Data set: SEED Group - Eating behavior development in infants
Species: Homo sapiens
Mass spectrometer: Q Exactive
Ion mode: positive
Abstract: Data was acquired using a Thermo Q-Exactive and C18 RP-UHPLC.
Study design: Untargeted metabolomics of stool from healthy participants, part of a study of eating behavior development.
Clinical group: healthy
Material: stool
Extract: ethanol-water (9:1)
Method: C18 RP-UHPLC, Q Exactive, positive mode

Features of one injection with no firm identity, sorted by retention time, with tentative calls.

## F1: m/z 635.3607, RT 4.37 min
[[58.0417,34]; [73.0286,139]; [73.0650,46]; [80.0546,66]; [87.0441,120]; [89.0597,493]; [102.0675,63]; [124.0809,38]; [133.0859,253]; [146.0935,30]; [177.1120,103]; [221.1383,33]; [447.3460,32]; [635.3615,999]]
Small ions: 89.0597 C4H9O2+, 87.0441 C4H7O2+, 73.0650 C4H9O+, 73.0286 C3H5O2+. Commonly read as 89.0597 (polyethylene glycol unit), though other structures fit. Tentative formulas, best first: C31H55O13+ (82% of fragment height). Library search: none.

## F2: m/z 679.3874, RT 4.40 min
[[73.0286,45] (C3H5O2+); [79.0545,38] (C6H7+); [81.0335,45] (C5H5O+); [83.0492,33] (C5H7O+); [87.0441,74] (C4H7O2+); [89.0597,225] (C4H9O2+); [133.0859,120]; [166.0866,36]; [192.1017,137]; [264.0861,31]; [301.1539,31]; [343.1637,31]; [471.1409,33]; [679.3878,999] (C31H60NaO14+ (precursor))]
Likely formula C31H60O14 ([M+Na]+, ion C31H60NaO14+). This ion alone may not settle the call.

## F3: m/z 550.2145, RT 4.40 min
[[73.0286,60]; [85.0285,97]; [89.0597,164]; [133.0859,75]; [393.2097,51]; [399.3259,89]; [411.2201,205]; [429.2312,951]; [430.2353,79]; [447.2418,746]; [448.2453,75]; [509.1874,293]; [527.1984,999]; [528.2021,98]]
Small ions: 89.0597 C4H9O2+, 85.0285 C4H5O2+, 73.0286 C3H5O2+. Commonly read as 89.0597 (polyethylene glycol unit), though other structures fit. Formula: undetermined. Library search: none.

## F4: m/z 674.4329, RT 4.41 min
[[67.0545,50] (C5H7+); [73.0286,68] (C3H5O2+); [73.0650,17]; [87.0441,39]; [89.0597,261] (C4H9O2+); [109.1011,73] (C8H13+); [117.0909,12]; [133.0858,139]; [177.1121,34]; [199.1327,999] (C11H19O3+); [200.1362,42]; [229.1434,40] (C12H21O4+); [243.1588,18]; [447.3465,12]]
Likely formula C31H60O14 ([M+NH4]+, ion C31H64NO14+).

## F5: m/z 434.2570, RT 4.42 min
[[67.0545,309] (C5H7+); [81.0700,626] (C6H9+); [93.0699,318] (C7H9+); [95.0856,324] (C7H11+); [107.0855,322] (C8H11+); [109.1012,409] (C8H13+); [119.0855,372] (C9H11+); [159.1169,359] (C12H15+); [173.1172,369] (C9H17O3+); [177.1278,345] (C12H17O+); [235.1325,334] (C14H19O3+ (loss of C7H21NO3S)); [236.1361,605]; [277.2159,688] (C18H29O2+ (loss of C3H11NO4S)); [295.2261,999] (C18H31O3+ (loss of C3H9NO3S))]
Likely formula C21H39NO6S ([M+H]+, ion C21H40NO6S+).

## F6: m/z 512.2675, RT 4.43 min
[[76.0395,999] (C2H6NO2+); [81.0700,165] (C6H9+); [85.0648,191] (C5H9O+); [89.0597,120]; [95.0855,119] (C7H11+); [133.1011,172]; [135.1168,109] (C10H15+); [145.1010,125] (C11H13+); [157.1012,101] (C12H13+); [159.1167,139] (C12H15+); [161.1325,102] (C12H17+); [213.1484,153] (C12H21O3+); [321.2573,198] (C24H33+ (loss of C2H9NO7S)); [339.2683,126] (C24H35O+ (loss of C2H7NO6S))]
Likely formula C26H41NO7S ([M+H]+, ion C26H42NO7S+). Likely class: Steroids and steroid derivatives.
Chance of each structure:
  CC(CCC(=O)NCC(=O)O)C1CCC2C3CC=C4CC(OS(=O)(=O)O)CCC4(C)C3CCC12C as [M+H]+: 0.27
  CC(CCC(=O)NCC(=O)O)C1CCC2C3C(O)CC4CC(OS(=O)(=O)O)CCC4(C)C3CCC12C as [M+H-H2O]+: 0.05
  not listed: 0.68

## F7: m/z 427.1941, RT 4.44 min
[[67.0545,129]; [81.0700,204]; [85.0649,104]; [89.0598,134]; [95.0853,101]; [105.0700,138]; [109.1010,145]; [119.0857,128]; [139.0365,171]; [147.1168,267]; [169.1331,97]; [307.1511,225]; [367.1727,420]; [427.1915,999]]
Neutral losses: C2H4O2 to 367.1727. Small ions: 147.1168 C11H15+, 119.0857 C9H11+, 109.1010 C8H13+, 105.0700 C8H9+, 95.0853 C7H11+, 89.0598 C4H9O2+, 85.0649 C5H9O+, 81.0700 C6H9+, 67.0545 C5H7+. Commonly read as 89.0598 (polyethylene glycol unit), though other structures fit. Formula: undetermined. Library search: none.

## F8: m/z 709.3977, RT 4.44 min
[[73.0286,211] (C3H5O2+); [79.0543,372] (C6H7+); [81.0336,450] (C5H5O+); [81.0700,221] (C6H9+); [83.0492,291] (C5H7O+); [87.0440,272] (C4H7O2+); [89.0597,999] (C4H9O2+); [91.0542,189] (C7H7+); [95.0489,177] (C6H7O+); [95.0855,211] (C7H11+); [105.0697,230] (C8H9+); [131.0853,200] (C10H11+); [133.0859,501]; [355.2605,201]]
Likely formula C32H62O15 ([M+Na]+, ion C32H62NaO15+).
Chance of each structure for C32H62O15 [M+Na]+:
  CCCCCCCC(=O)OCCOCCOCCOCCOCCOCCOCCOCCOCCOCCOCCOCC(=O)O: 0.20
  CCCCC(CC)C(=O)OCCOCCOCCOCCOCCOCCOCCOCCOCCOCCOCCOCC(=O)O: 0.15
  not listed: 0.65

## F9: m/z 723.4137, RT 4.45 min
[[79.0544,213] (C6H7+); [81.0336,341] (C5H5O+); [81.0699,126] (C6H9+); [83.0493,218] (C5H7O+); [87.0441,170] (C4H7O2+); [89.0597,458] (C4H9O2+); [91.0543,151] (C7H7+); [93.0699,132] (C7H9+); [95.0491,133] (C6H7O+); [97.0647,96] (C6H9O+); [105.0700,137] (C8H9+); [131.0853,147] (C10H11+); [133.0861,170]; [723.4128,999] (C33H64NaO15+ (precursor))]
Ion formula probably C33H64NaO15+. This ion alone may not settle the call.

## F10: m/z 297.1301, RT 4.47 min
[[67.0545,72] (C5H7+); [69.0702,49] (C5H9+); [81.0700,69] (C6H9+); [85.0285,63] (C4H5O2+); [95.0855,625] (C7H11+); [107.0857,48] (C8H11+ (loss of C5H11NaO6)); [109.1012,47] (C8H13+ (loss of C5H9NaO6)); [113.0960,52] (C7H13O+ (loss of C6H9NaO5)); [155.1066,116] (C9H15O2+ (loss of C4H7NaO4)); [215.1281,82] (C11H19O4+ (loss of C2H3NaO2)); [232.9281,110]; [237.1097,390] (C11H18NaO4+ (loss of C2H4O2)); [250.9384,65]; [297.1298,999] (C13H22NaO6+ (precursor))]
Likely formula C13H22O6 ([M+Na]+, ion C13H22NaO6+).
Chance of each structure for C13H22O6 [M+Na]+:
  (3,5-diacetyloxy-2,4-dimethylpentyl) acetate, CC(=O)OCC(C)C(OC(C)=O)C(C)COC(C)=O: 0.05
  2,2-bis(acetyloxymethyl)pentyl acetate, CCCC(COC(C)=O)(COC(C)=O)COC(C)=O: 0.05
  4,7-diacetyloxyheptyl acetate, CC(=O)OCCCC(CCCOC(C)=O)OC(C)=O: 0.04
  not listed: 0.86

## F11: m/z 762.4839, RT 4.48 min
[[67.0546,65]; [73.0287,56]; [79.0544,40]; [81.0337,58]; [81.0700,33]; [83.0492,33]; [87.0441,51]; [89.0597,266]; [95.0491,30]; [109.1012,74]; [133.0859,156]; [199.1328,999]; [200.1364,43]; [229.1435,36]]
Small ions: 109.1012 C8H13+, 89.0597 C4H9O2+, 87.0441 C4H7O2+, 81.0337 C5H5O+, 73.0287 C3H5O2+, 67.0546 C5H7+. Commonly read as 89.0597 (polyethylene glycol unit), though other structures fit. Formula: undetermined. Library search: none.

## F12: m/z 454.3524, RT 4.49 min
[[93.0699,173] (C7H9+); [95.0855,389] (C7H11+); [133.1011,232]; [145.1012,288] (C11H13+); [169.1013,213] (C13H13+); [239.1794,270] (C18H23+); [251.1792,625]; [257.1897,193]; [283.2053,358]; [347.2736,419]; [365.2840,999] (C26H37O+ (loss of H11NO4)); [383.2946,800] (C26H39O2+ (loss of H9NO3)); [401.3052,541] (C26H41O3+ (loss of 2 H2O + NH3)); [419.3159,194] (C26H43O4+ (loss of H2O + NH3))]
Likely formula C26H44O5 ([M+NH4]+, ion C26H48NO5+). Likely class: Steroids and steroid derivatives.

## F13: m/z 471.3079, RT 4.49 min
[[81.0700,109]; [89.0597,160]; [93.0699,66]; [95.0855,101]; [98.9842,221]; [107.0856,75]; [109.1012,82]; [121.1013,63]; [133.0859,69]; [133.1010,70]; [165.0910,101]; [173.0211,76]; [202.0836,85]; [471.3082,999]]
Small ions: 121.1013 C9H13+, 109.1012 C8H13+, 107.0856 C8H11+, 95.0855 C7H11+, 93.0699 C7H9+, 89.0597 C4H9O2+, 81.0700 C6H9+. Commonly read as 89.0597 (polyethylene glycol unit), though other structures fit. Formula: undetermined. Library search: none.

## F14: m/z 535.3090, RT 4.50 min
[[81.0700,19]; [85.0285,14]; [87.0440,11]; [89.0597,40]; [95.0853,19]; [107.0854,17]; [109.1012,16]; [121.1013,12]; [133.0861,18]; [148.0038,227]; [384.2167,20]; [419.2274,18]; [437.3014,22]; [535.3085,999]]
Ion formula probably C24H48NaO11+. This ion alone may not settle the call.

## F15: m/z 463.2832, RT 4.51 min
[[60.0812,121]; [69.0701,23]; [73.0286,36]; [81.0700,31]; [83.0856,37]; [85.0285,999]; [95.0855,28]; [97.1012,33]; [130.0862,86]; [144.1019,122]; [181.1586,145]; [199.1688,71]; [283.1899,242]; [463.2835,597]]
Small ions: 85.0285 C4H5O2+, 60.0812 C3H10N+. Commonly read as 85.0285 (the acylcarnitine marker), though other structures fit. Tentative formulas, best first: C22H43N2O6S+ (100% of fragment height). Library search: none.

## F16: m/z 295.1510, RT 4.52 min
[[71.0494,233] (C4H7O+); [81.0700,36] (C6H9+); [83.0857,38] (C6H11+); [93.0699,63] (C7H9+); [95.0855,165] (C7H11+); [107.0855,73] (C8H11+ (loss of C6H13NaO5)); [109.1012,34] (C8H13+ (loss of C6H11NaO5)); [133.1011,26]; [135.1168,207] (C10H15+ (loss of C4H9NaO5)); [153.1274,252] (C10H17O+ (loss of C4H7NaO4)); [175.1099,82] (C10H16NaO+ (loss of C4H8O4)); [235.1306,481] (C12H20NaO3+ (loss of C2H4O2)); [236.1337,28]; [295.1509,999] (C14H24NaO5+ (precursor))]
Likely formula C14H24O5 ([M+Na]+, ion C14H24NaO5+). This scan alone may not settle the call.

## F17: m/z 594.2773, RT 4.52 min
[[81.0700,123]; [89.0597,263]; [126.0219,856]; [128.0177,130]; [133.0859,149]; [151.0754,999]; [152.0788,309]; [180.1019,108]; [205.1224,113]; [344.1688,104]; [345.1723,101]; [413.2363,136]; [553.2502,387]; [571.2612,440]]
Small ions: 89.0597 C4H9O2+, 81.0700 C6H9+. Commonly read as 89.0597 (polyethylene glycol unit), though other structures fit. Formula: undetermined. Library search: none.

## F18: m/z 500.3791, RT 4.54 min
[[57.0339,66] (C3H5O+); [59.0495,999] (C3H7O+); [60.0529,11]; [81.0699,10]; [89.0597,17]; [99.0804,19]; [101.0961,15]; [115.0753,36]; [117.0909,390] (C6H13O2+); [162.1125,20]; [175.1328,139] (C9H19O3+); [233.1744,42] (C12H25O4+); [447.3468,31]]
Likely PPG (8), CC(O)COC(C)COC(C)COC(C)COC(C)COC(C)COC(C)COC(C)CO (C24H50O9, [M+NH4]+). Likely class: Organooxygen compounds.
Chance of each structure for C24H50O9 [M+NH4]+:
  PPG (8), CC(O)COC(C)COC(C)COC(C)COC(C)COC(C)COC(C)COC(C)CO: 0.72
  CC(O)COC(C)COC(C)COC(C)COCC(C)OCC(C)OCC(C)OCC(C)O: 0.06
  not listed: 0.22

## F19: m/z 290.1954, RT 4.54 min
[[67.0546,53] (C5H7+); [69.0701,51] (C5H9+); [71.0494,659] (C4H7O+); [81.0701,83] (C6H9+); [83.0856,117] (C6H11+); [93.0699,148] (C7H9+ (loss of C7H19NO5)); [95.0855,646] (C7H11+ (loss of C7H17NO5)); [107.0855,198] (C8H11+ (loss of C6H17NO5)); [109.1012,105] (C8H13+ (loss of C6H15NO5)); [135.1167,643] (C10H15+ (loss of C4H13NO5)); [153.1274,999] (C10H17O+ (loss of C4H11NO4)); [154.1306,43]; [166.0862,179]; [213.1484,223] (C12H21O3+ (loss of C2H7NO2))]
Likely formula C14H24O5 ([M+NH4]+, ion C14H28NO5+).

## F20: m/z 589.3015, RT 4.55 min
[[299.1381,139] (C17H19N2O3+); [301.1537,84] (C17H21N2O3+); [333.1830,260]; [346.1913,482] (C22H24N3O+); [347.1952,67]; [348.2069,457] (C22H26N3O+); [392.1968,157] (C23H26N3O3+ (loss of C10H15NO3)); [405.2045,102]; [406.2122,263] (C24H28N3O3+ (loss of C9H13NO3)); [421.2356,178]; [464.2177,999] (C26H30N3O5+ (loss of C7H11NO)); [465.2244,585] (C28H33O6+ (loss of C5H8N4)); [466.2315,134] (C26H32N3O5+ (loss of C7H9NO)); [589.3011,251] (C33H41N4O6+ (precursor))]
Likely formula C33H40N4O6 ([M+H]+, ion C33H41N4O6+). Likely class: Tetrapyrroles and derivatives.
Chance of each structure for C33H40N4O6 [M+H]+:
  CC=C1C(=CC2=NC(=Cc3[nH]c(CC4NC(=O)C(CC)=C4C)c(C)c3CCC(=O)O)C(CCC(=O)O)=C2C)NC(=O)C1C (in silico): 0.10
  not listed: 0.90

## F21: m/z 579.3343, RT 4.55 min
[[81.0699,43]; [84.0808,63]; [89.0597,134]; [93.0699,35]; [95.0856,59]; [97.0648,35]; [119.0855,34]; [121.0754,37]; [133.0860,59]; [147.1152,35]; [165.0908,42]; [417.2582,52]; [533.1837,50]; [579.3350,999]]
Small ions: 121.0754 C7H9N2+, 119.0855 C9H11+, 95.0856 C7H11+, 93.0699 C7H9+, 89.0597 C4H9O2+, 84.0808 C5H10N+, 81.0699 C6H9+. Commonly read as 89.0597 (polyethylene glycol unit), 84.0808 (lysine or pipecolate immonium), though other structures fit. Formula: undetermined. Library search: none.

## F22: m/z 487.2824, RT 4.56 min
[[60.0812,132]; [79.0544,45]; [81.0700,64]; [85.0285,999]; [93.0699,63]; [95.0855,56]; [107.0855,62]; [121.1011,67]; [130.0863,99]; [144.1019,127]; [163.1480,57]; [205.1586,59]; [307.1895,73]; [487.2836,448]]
Small ions: 163.1480 C12H19+, 130.0863 C6H12NO2+, 121.1011 C9H13+, 107.0855 C8H11+, 95.0855 C7H11+, 93.0699 C7H9+, 85.0285 C4H5O2+, 81.0700 C6H9+, 60.0812 C3H10N+. Commonly read as 85.0285 (the acylcarnitine marker), though other structures fit. Tentative formulas, best first: C24H43N2O6S+ (100% of fragment height). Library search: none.

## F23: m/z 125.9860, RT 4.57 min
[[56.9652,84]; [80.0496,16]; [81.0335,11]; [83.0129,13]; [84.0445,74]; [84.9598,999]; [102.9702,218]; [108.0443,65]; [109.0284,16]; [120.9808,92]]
Reads as calcium adduct ion (CaC3H4NO2+).

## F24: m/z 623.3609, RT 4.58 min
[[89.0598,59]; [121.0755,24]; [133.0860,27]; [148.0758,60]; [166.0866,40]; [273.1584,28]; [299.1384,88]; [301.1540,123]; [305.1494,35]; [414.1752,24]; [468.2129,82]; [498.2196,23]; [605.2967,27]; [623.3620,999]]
Composition C28H56NaO13+; not identified further. This ion alone may not settle the call.

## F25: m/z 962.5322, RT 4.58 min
[[81.0700,30]; [135.1167,32]; [147.1168,30]; [149.1325,34]; [161.1325,40] (C12H17+); [175.1481,43] (C13H19+); [215.1796,31]; [275.1999,28]; [339.2683,43] (C24H35O+); [357.2790,999] (C24H37O2+); [358.2824,103]; [375.2892,57] (C24H39O3+); [392.3159,312] (C24H42NO3+); [393.3191,30]]
[2M+NH4]+ of C24H40O7S; a weak lead is CC(CCC(=O)O)C1CCC2C3CCC4CC(OS(=O)(=O)O)CCC4(C)C3CC(O)C12C or something close to it. This ion alone may not settle the call.

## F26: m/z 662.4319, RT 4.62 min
[[71.0858,35]; [87.0441,31]; [89.0597,211] (C4H9O2+ (piece *CCOCCO)); [99.0802,17]; [133.0859,117]; [143.1067,999] (C8H15O2+ (piece *CCOC(=O)CCCCC)); [144.1100,39]; [177.1123,26]; [187.1323,20]; [202.2165,11]; [213.1481,13]]
Likely CCCCCC(=O)OCCOCCOCCOCCOCCOCCOCCOCCOCCOCCOCCOCCO (C30H60O14, [M+NH4]+). Likely class: Fatty Acyls.
Chance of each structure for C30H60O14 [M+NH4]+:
  CCCCCC(=O)OCCOCCOCCOCCOCCOCCOCCOCCOCCOCCOCCOCCO: 0.74
  not listed: 0.26

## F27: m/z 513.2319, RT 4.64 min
[[81.0700,351] (C6H9+); [83.0492,700] (C5H7O+); [85.0285,289] (C4H5O2+); [93.0699,321] (C7H9+); [95.0854,325] (C7H11+); [105.0699,244] (C8H9+); [119.0855,313] (C9H11+); [131.0853,362] (C10H11+); [145.1011,349] (C11H13+); [147.1166,456] (C11H15+); [191.1429,407] (C13H19O+); [393.1864,283] (C19H30NaO7+ (loss of C4H8O4)); [453.2086,538] (C21H34NaO9+ (loss of C2H4O2)); [513.2271,999] (C23H38NaO11+ (precursor))]
Ion formula probably C23H38NaO11+. This ion alone may not settle the call.

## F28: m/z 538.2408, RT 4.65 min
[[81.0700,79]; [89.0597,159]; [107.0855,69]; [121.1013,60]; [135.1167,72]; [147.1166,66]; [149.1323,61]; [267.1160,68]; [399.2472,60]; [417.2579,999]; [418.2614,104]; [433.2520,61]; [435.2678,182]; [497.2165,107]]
Small ions: 149.1323 C11H17+, 147.1166 C11H15+, 135.1167 C10H15+, 121.1013 C9H13+, 107.0855 C8H11+, 89.0597 C4H9O2+, 81.0700 C6H9+. Commonly read as 89.0597 (polyethylene glycol unit), though other structures fit. Formula: undetermined. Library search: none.

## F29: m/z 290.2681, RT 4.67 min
[[69.0702,111] (C5H9+); [71.0493,145] (C4H7O+); [81.0700,128] (C6H9+); [88.0757,112] (C4H10NO+); [93.0698,118] (C7H9+ (loss of C9H27NO3)); [95.0855,227] (C7H11+ (loss of C9H25NO3)); [107.0855,119] (C8H11+ (loss of C8H25NO3)); [109.1011,122] (C8H13+ (loss of C8H23NO3)); [135.1167,347] (C10H15+ (loss of C6H21NO3)); [153.1274,619] (C10H17O+ (loss of C6H19NO2)); [166.0862,283]; [213.1485,151]; [228.2322,475] (C14H30NO+ (loss of C2H6O2)); [290.2683,999] (C16H36NO3+ (precursor))]
Ion formula probably C16H36NO3+. This scan alone may not settle the call.
Chance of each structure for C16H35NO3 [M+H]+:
  N,N-bis(2-hydroxyethyl)dodecan-1-amine oxide, CCCCCCCCCCCC[N+]([O-])(CCO)CCO: 0.19
  2-[decyl-[2-(2-hydroxyethoxy)ethyl]amino]ethanol, CCCCCCCCCCN(CCO)CCOCCO: 0.17
  1-[bis(2-hydroxyethyl)amino]dodecan-2-ol, CCCCCCCCCCC(O)CN(CCO)CCO: 0.04
  not listed: 0.60
